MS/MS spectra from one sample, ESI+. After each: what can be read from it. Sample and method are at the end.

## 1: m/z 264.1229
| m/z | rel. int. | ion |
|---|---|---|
| 134.0812 | 3 |  |
| 144.0656 | 100 | C6H10NO3+ (C8H8O lost) |
| 190.0710 | 12 |  |
| 264.1239 | 34 | C14H18NO4+ precursor |
ID: Likely formula C14H17NO4 ([M+H]+, ion C14H18NO4+). Retention 1.3 min.
Candidates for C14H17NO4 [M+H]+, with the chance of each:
2-morpholin-4-yl-4-oxo-4-phenylbutanoic acid, O=C(CC(C(=O)O)N1CCOCC1)c1ccccc1, p=0.31
something else, p=0.69

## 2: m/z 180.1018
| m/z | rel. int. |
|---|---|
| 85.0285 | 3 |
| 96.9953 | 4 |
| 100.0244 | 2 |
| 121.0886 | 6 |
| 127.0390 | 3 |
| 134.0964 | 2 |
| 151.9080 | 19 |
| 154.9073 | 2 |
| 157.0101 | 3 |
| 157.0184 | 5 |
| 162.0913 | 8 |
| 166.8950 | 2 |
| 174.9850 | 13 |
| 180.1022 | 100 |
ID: Likely formula C10H13NO2 ([M+H]+, ion C10H14NO2+). Retention 0.8 min.

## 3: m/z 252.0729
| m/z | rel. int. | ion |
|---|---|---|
| 111.0443 | 6 | C6H7O2+ (C3H3N5O2 lost) |
| 126.0548 | 7 | C6H8NO2+ (C3H2N4O2 lost) |
| 136.0619 | 100 | C5H6N5+ protonated adenine |
| 162.0777 | 62 | C7H8N5+ (C2H2O4 lost) |
| 176.1072 | 5 |  |
| 177.1149 | 15 |  |
| 188.0566 | 28 | C8H6N5O+ (CH2O2 + H2O lost) |
| 192.0517 | 29 | C7H6N5O2+ (C2H4O2 lost) |
| 192.1013 | 10 |  |
| 206.0667 | 17 | C8H8N5O2+ (CH2O2 lost) |
| 206.1154 | 5 |  |
| 234.0598 | 19 |  |
| 234.1118 | 17 |  |
| 252.0706 | 94 | C9H10N5O4+ precursor |
ID: [M+H]+ of C9H9N5O4, probably 2-(9H-purin-6-ylamino)butanedioic acid, O=C(O)CC(Nc1ncnc2[nH]cnc12)C(=O)O. Class: Carboxylic acids and derivatives. Retention 0.9 min.
Candidates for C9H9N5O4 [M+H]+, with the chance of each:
2-(9H-purin-6-ylamino)butanedioic acid, O=C(O)CC(Nc1ncnc2[nH]cnc12)C(=O)O, p=0.70
something else, p=0.30

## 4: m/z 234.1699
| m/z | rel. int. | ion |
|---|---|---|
| 83.0492 | 3 | C5H7O+ (C6H17NO3 lost) |
| 97.0649 | 1 | C6H9O+ (C5H15NO3 lost) |
| 99.0442 | 1 | C5H7O2+ (C6H17NO2 lost) |
| 101.0598 | 15 | C5H9O2+ (C6H15NO2 lost) |
| 125.0598 | 1 | C7H9O2+ (C4H15NO2 lost) |
| 139.0756 | 1 | C8H11O2+ (C3H13NO2 lost) |
| 153.0545 | 1 |  |
| 155.0705 | 1 |  |
| 157.0860 | 1 | C8H13O3+ (C3H11NO lost) |
| 190.0983 | 1 |  |
| 216.0294 | 1 |  |
| 216.1019 | 1 |  |
| 217.1074 | 2 |  |
| 234.1700 | 100 | C11H24NO4+ precursor |
ID: The ion is C11H24NO4+. This scan alone may not settle the call. Retention 1.3 min.

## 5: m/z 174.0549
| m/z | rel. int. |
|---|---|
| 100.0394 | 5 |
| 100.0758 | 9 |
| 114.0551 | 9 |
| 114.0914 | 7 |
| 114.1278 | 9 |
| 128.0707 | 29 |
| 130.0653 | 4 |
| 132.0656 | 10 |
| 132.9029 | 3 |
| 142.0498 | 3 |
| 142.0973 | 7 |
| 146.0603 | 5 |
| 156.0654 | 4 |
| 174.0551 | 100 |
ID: Likely formula C10H7NO2 ([M+H]+, ion C10H8NO2+). Retention 1.1 min.

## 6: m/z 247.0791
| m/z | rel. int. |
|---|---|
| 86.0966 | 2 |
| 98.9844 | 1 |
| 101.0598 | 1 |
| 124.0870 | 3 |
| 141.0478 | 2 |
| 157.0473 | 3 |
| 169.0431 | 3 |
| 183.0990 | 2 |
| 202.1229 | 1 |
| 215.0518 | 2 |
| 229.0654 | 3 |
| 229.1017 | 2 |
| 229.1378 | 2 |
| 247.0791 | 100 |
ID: Neutral losses: CH4O to 215.0518. Small ions: 124.0870 C6H10N3+, 101.0598 C5H9O2+. Retention 0.7 min.

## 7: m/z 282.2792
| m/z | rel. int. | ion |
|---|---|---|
| 81.0702 | 40 | C6H9+ |
| 83.0857 | 51 | C6H11+ (C12H25NO lost) |
| 95.0855 | 32 | C7H11+ (C11H25NO lost) |
| 97.0648 | 16 | C6H9O+ (C12H27N lost) |
| 97.1012 | 45 | C7H13+ (C11H23NO lost) |
| 109.1012 | 27 | C8H13+ (C10H23NO lost) |
| 111.1168 | 19 | C8H15+ (C10H21NO lost) |
| 114.0915 | 19 | C6H12NO+ (C12H24 lost) |
| 121.1011 | 21 |  |
| 135.1169 | 37 | C10H15+ (C8H21NO lost) |
| 136.0616 | 33 |  |
| 247.2426 | 40 | C18H31+ (H2O + NH3 lost) |
| 265.2529 | 30 | C18H33O+ (NH3 lost) |
| 282.2790 | 100 | C18H36NO+ precursor |
ID: Tentatively the lipid FA 18:1 amide (C18H35NO, [M+H]+). Retention 0.8 min.

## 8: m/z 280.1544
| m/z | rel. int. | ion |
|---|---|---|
| 81.0702 | 1 | C6H9+ (C9H13NO4 lost) |
| 111.0442 | 1 | C6H7O2+ (C9H15NO2 lost) |
| 194.1172 | 1 | C11H16NO2+ (C4H6O2 lost) |
| 216.1384 | 1 | C14H18NO+ (CH2O2 + H2O lost) |
| 218.1180 | 1 | C13H16NO2+ (C2H6O2 lost) |
| 220.1339 | 1 | C13H18NO2+ (C2H4O2 lost) |
| 234.1108 | 1 |  |
| 234.1485 | 2 | C14H20NO2+ (CH2O2 lost) |
| 244.0958 | 2 |  |
| 245.0967 | 5 |  |
| 262.1056 | 4 |  |
| 262.1455 | 2 |  |
| 263.1056 | 4 |  |
| 280.1551 | 100 | C15H22NO4+ precursor |
ID: The ion is C15H22NO4+. This scan alone may not settle the call. Retention 1.3 min.

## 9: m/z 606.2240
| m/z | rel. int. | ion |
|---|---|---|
| 81.0337 | 96 | C5H5O+ |
| 85.0286 | 25 | C4H5O2+ |
| 97.0285 | 44 | C5H5O2+ |
| 99.0441 | 54 | C5H7O2+ |
| 111.0443 | 15 | C6H7O2+ |
| 113.0597 | 100 | C6H9O2+ |
| 115.0391 | 23 | C5H7O3+ |
| 127.0391 | 33 | C6H7O3+ |
| 133.0497 | 14 | C5H9O4+ |
| 143.0705 | 14 | C7H11O3+ |
| 145.0495 | 26 | C6H9O4+ |
| 149.0446 | 50 | C5H9O5+ |
| 159.0654 | 100 | C7H11O4+ |
| 241.0708 | 20 | C11H13O6+ |
ID: Likely formula C22H36O18 ([M+NH4]+, ion C22H40NO18+). Retention 1.1 min.

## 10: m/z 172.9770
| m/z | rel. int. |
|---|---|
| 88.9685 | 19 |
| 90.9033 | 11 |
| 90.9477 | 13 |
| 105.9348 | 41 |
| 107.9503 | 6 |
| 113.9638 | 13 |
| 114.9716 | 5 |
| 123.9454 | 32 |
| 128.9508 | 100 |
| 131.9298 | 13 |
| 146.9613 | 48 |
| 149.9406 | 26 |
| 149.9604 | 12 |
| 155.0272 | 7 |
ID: Reads as inorganic or metal-containing ion. Retention 0.9 min.

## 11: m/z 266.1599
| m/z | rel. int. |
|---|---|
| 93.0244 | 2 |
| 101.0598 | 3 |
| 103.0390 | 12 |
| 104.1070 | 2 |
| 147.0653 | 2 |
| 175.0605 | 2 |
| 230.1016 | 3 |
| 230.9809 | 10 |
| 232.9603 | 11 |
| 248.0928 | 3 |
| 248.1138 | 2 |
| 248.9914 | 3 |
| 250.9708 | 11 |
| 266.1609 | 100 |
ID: The ion is C11H24NO6+. This scan alone may not settle the call. Retention 0.9 min.

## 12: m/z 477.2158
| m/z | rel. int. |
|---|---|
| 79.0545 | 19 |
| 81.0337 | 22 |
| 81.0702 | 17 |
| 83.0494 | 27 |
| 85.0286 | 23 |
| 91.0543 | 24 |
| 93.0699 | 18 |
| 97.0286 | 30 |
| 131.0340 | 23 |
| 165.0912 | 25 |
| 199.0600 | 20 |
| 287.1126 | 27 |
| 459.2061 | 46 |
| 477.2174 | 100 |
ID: Neutral losses: H2O to 459.2061. Small ions: 165.0912 C10H13O2+, 131.0340 C5H7O4+, 97.0286 C5H5O2+, 93.0699 C7H9+, 91.0543 C7H7+, 85.0286 C4H5O2+, 83.0494 C5H7O+, 81.0702 C6H9+, 81.0337 C5H5O+, 79.0545 C6H7+. Formula candidates: C22H37O9S+ (100% of fragment height). Retention 1.0 min.

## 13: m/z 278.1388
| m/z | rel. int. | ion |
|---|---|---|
| 114.0550 | 1 | C5H8NO2+ (C10H12O2 lost) |
| 138.0549 | 1 | C7H8NO2+ (C8H12O2 lost) |
| 144.0656 | 10 | C6H10NO3+ (C9H10O lost) |
| 156.0659 | 1 | C7H10NO3+ (C8H10O lost) |
| 190.0708 | 1 |  |
| 214.0709 | 1 |  |
| 218.1000 | 2 |  |
| 218.1200 | 2 |  |
| 232.0970 | 1 | C13H14NO3+ (C2H6O lost) |
| 232.1328 | 1 | C14H18NO2+ (CH2O2 lost) |
| 250.1080 | 1 | C13H16NO4+ (C2H4 lost) |
| 260.1298 | 3 |  |
| 261.1245 | 2 |  |
| 278.1396 | 100 | C15H20NO4+ precursor |
ID: Best ion formula, uncertain: C15H20NO4+. Retention 0.7 min.

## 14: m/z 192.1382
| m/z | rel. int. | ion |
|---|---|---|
| 94.0654 | 1 |  |
| 100.0757 | 2 | C5H10NO+ (C7H8 lost) |
| 109.0649 | 2 |  |
| 119.0492 | 41 | C8H7O+ (C4H11N lost) |
| 139.0754 | 3 |  |
| 146.0602 | 4 |  |
| 157.0861 | 3 |  |
| 160.0869 | 5 |  |
| 174.0545 | 2 |  |
| 174.0908 | 2 |  |
| 174.1269 | 2 | C12H16N+ (H2O lost) |
| 192.1383 | 100 | C12H18NO+ precursor |
ID: The ion is C12H18NO+. Class: Benzene and substituted derivatives. This scan alone may not settle the call. Retention 1.4 min.

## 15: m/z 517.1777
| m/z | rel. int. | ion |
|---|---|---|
| 84.0446 | 55 | C4H6NO+ |
| 102.0550 | 29 | C4H8NO2+ |
| 122.0601 | 15 | C7H8NO+ |
| 130.0500 | 100 | C5H8NO3+ |
| 147.0765 | 33 | C5H11N2O3+ |
| 150.0551 | 22 | C8H8NO2+ |
| 168.0657 | 79 | C8H10NO3+ |
| 195.0767 | 22 | C9H11N2O3+ |
| 196.0606 | 40 | C9H10NO4+ |
| 213.0872 | 48 | C9H13N2O4+ |
| 241.0821 | 50 | C10H13N2O5+ |
| 259.0928 | 55 | C10H15N2O6+ |
| 453.1619 | 18 | C19H25N4O9+ (CH2O2 + H2O lost) |
| 471.1725 | 30 | C19H27N4O10+ (CH2O2 lost) |
ID: Best ion formula, uncertain: C20H29N4O12+. Class: Carboxylic acids and derivatives. Retention 1.0 min.

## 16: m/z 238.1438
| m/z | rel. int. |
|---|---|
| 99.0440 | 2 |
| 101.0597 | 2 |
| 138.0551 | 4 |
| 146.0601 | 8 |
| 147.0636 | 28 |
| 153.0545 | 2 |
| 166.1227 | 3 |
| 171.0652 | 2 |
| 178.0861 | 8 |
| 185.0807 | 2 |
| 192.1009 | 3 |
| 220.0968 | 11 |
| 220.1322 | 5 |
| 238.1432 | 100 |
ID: The ion is C13H20NO3+. This ion alone may not settle the call. Retention 1.0 min.

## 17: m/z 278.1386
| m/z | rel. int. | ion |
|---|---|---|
| 99.0441 | 2 | C5H7O2+ (C10H13NO2 lost) |
| 113.0600 | 2 |  |
| 114.0553 | 2 | C5H8NO2+ (C10H12O2 lost) |
| 138.0550 | 3 | C7H8NO2+ (C8H12O2 lost) |
| 144.0656 | 46 | C6H10NO3+ (C9H10O lost) |
| 179.0702 | 2 |  |
| 190.0714 | 5 |  |
| 218.1024 | 4 |  |
| 225.0757 | 2 |  |
| 232.0976 | 2 |  |
| 232.1347 | 2 |  |
| 250.1045 | 2 |  |
| 260.1309 | 3 |  |
| 278.1399 | 100 | C15H20NO4+ precursor |
ID: Best ion formula, uncertain: C15H20NO4+. Retention 1.3 min.

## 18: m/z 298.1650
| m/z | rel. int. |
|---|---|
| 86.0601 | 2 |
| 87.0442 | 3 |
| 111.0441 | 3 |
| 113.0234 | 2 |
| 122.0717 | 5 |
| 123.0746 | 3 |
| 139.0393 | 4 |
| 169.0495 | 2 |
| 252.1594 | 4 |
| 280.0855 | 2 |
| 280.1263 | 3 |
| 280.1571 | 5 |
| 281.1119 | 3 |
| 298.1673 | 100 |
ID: Neutral losses: CH2O2 to 252.1594. Small ions: 169.0495 C8H9O4+, 139.0393 C7H7O3+, 122.0717 C6H8N3+, 113.0234 C5H5O3+, 111.0441 C6H7O2+, 87.0442 C4H7O2+, 86.0601 C4H8NO+. Retention 1.1 min.

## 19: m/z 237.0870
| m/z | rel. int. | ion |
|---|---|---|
| 146.0601 | 100 | C9H8NO+ (C2H5NO3 lost) |
| 219.1126 | 6 |  |
| 227.0347 | 10 |  |
| 229.0142 | 11 |  |
| 237.0870 | 9 | C11H13N2O4+ precursor |
ID: The ion is C11H13N2O4+. This scan alone may not settle the call. Retention 1.1 min.
Candidates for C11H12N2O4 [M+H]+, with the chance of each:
3-(3-hydroxy-2-oxo-2,3-dihydro-1H-indol-3-yl)-alanine, NC(CC1(O)C(=O)Nc2ccccc21)C(=O)O, p=0.31
O=C(O)C(Cc1c[nH]c2ccc(O)cc12)NO, p=0.05
Formylkynurenine, NC(CC(=O)c1ccccc1NC=O)C(=O)O, p=0.04
something else, p=0.60

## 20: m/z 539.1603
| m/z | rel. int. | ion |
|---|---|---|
| 152.0319 | 11 | C5H7NNaO3+ |
| 192.0633 | 15 | C8H11NNaO3+ |
| 219.0744 | 6 | C9H12N2NaO3+ |
| 236.0534 | 5 | C9H11NNaO5+ |
| 263.0642 | 20 | C10H12N2NaO5+ |
| 275.1013 | 6 | C12H16N2NaO4+ |
| 281.0750 | 15 | C10H14N2NaO6+ |
| 303.0947 | 6 |  |
| 321.1062 | 8 | C13H18N2NaO6+ |
| 410.1173 | 11 | C15H21N3NaO9+ (C5H7NO3 lost) |
| 450.1491 | 8 | C18H25N3NaO9+ (C2H3NO3 lost) |
| 494.1376 | 5 | C19H25N3NaO11+ (CH3NO lost) |
| 521.1479 | 4 | C20H26N4NaO11+ (H2O lost) |
| 539.1592 | 100 | C20H28N4NaO12+ precursor |
ID: Best ion formula, uncertain: C20H28N4NaO12+. Retention 0.9 min.

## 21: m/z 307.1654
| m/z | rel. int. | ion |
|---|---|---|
| 122.0603 | 5 | C7H8NO+ (C9H15NO3 lost) |
| 134.0965 | 5 | C9H12N+ (C7H11NO4 lost) |
| 144.0659 | 5 | C6H10NO3+ (C10H13NO lost) |
| 162.0915 | 23 | C10H12NO+ (C6H11NO3 lost) |
| 180.1020 | 8 | C10H14NO2+ (C6H9NO2 lost) |
| 227.1546 | 6 | C15H19N2+ (CH4O4 lost) |
| 245.1289 | 4 | C14H17N2O2+ (C2H6O2 lost) |
| 245.1651 | 13 | C15H21N2O+ (CH2O3 lost) |
| 261.1226 | 4 | C14H17N2O3+ (C2H6O lost) |
| 263.1755 | 94 | C15H23N2O2+ (CO2 lost) |
| 271.1090 | 4 |  |
| 289.1185 | 18 |  |
| 289.1531 | 6 |  |
| 307.1667 | 100 | C16H23N2O4+ precursor |
ID: Best ion formula, uncertain: C16H23N2O4+. This ion alone may not settle the call. Retention 1.2 min.

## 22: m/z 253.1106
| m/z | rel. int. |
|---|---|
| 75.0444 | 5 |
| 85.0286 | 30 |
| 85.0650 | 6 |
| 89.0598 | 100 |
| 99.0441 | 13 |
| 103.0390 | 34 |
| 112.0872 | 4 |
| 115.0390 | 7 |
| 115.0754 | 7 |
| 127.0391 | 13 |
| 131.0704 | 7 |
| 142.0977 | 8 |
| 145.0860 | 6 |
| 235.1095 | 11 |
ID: Small ions: 145.0860 C7H13O3+, 142.0977 C6H12N3O+, 131.0704 C6H11O3+, 115.0754 C6H11O2+, 103.0390 C4H7O3+, 89.0598 C4H9O2+, 85.0650 C5H9O+. Formula candidates: C10H21O5S+ (75% of fragment height). Retention 0.9 min.

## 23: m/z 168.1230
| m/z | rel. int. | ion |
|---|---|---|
| 89.0597 | 100 | C4H9O2+ (C2H9NO2 lost) |
| 107.0703 | 5 | C4H11O3+ (C2H7NO lost) |
| 110.0965 | 7 |  |
| 126.0549 | 4 |  |
| 133.0859 | 13 | C6H13O3+ (H2O + NH3 lost) |
| 151.0965 | 52 | C6H15O4+ (NH3 lost) |
ID: [M+NH4]+ of C6H14O4, probably Triethylene glycol, OCCOCCOCCO. Class: Organooxygen compounds. Retention 1.1 min.
Candidates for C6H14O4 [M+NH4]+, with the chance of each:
Triethylene glycol, OCCOCCOCCO, p=0.81
something else, p=0.19

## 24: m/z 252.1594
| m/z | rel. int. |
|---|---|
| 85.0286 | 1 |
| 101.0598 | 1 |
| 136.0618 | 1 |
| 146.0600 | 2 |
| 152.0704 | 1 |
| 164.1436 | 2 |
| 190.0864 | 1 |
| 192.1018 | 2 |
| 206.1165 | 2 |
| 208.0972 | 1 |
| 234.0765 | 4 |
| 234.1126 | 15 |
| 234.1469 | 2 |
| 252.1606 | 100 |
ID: Best ion formula, uncertain: C14H22NO3+. Retention 1.5 min.

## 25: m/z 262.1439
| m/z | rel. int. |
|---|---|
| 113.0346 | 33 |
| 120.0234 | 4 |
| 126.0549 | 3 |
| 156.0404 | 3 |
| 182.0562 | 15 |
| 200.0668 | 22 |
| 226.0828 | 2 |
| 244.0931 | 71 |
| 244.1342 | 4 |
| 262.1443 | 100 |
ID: Best ion formula, uncertain: C15H20NO3+. This scan alone may not settle the call. Retention 0.8 min.

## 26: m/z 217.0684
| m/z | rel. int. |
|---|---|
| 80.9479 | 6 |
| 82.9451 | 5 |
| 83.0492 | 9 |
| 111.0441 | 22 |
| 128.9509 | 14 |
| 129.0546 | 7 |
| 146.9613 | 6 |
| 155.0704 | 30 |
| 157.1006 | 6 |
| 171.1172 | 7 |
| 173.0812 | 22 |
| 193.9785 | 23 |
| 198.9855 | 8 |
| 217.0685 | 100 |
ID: The ion is C7H14NaO6+. This scan alone may not settle the call. Retention 0.8 min.

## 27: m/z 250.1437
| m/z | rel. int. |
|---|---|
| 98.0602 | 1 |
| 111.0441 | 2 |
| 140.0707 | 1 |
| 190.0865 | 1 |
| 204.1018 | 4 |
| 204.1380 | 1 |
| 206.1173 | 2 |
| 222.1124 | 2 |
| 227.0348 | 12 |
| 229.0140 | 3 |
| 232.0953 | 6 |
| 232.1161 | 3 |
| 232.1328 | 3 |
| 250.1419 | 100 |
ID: Neutral losses: H2O to 232.1328, C2H4 to 222.1124, C2H6O to 204.1018. Small ions: 140.0707 C7H10NO2+, 111.0441 C6H7O2+, 98.0602 C5H8NO+. Retention 1.2 min.

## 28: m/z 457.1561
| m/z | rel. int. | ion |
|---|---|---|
| 81.0338 | 100 | C5H5O+ |
| 85.0286 | 27 | C4H5O2+ |
| 97.0285 | 26 | C5H5O2+ |
| 99.0442 | 57 | C5H7O2+ |
| 103.0394 | 11 | C4H7O3+ |
| 111.0440 | 10 | C6H7O2+ |
| 113.0234 | 10 | C5H5O3+ |
| 113.0598 | 76 | C6H9O2+ |
| 115.0391 | 12 | C5H7O3+ |
| 127.0391 | 32 | C6H7O3+ |
| 145.0498 | 22 | C6H9O4+ |
| 149.0449 | 37 | C5H9O5+ |
| 159.0655 | 50 | C7H11O4+ |
| 422.1168 | 10 |  |
ID: Best ion formula, uncertain: C17H29O14+. This ion alone may not settle the call. Retention 1.0 min.

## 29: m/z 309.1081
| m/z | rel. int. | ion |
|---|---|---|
| 127.0502 | 6 | C5H7N2O2+ (C9H10O4 lost) |
| 177.0663 | 4 | C9H9N2O2+ (C5H8O4 lost) |
| 245.0920 | 6 | C13H13N2O3+ (CH2O2 + H2O lost) |
| 247.1089 | 4 |  |
| 255.0765 | 6 | C14H11N2O3+ (3 H2O lost) |
| 263.1027 | 7 | C13H15N2O4+ (CH2O2 lost) |
| 263.1753 | 4 |  |
| 273.0877 | 31 | C14H13N2O4+ (2 H2O lost) |
| 273.1219 | 4 |  |
| 291.0979 | 39 | C14H15N2O5+ (H2O lost) |
| 291.1343 | 34 |  |
| 292.0838 | 5 |  |
| 292.1364 | 4 |  |
| 309.1086 | 100 | C14H17N2O6+ precursor |
ID: Likely formula C14H16N2O6 ([M+H]+, ion C14H17N2O6+). Retention 1.5 min.

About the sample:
Source given for the study: environmental samples
Mass spectrometer: Q Exactive
Study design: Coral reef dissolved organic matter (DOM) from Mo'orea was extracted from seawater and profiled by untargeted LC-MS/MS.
Material: seawater DOM (PPL extract)
Method: Q Exactive LC-MS/MS, PPL extract
Setting: coral reef, Mo'orea
Data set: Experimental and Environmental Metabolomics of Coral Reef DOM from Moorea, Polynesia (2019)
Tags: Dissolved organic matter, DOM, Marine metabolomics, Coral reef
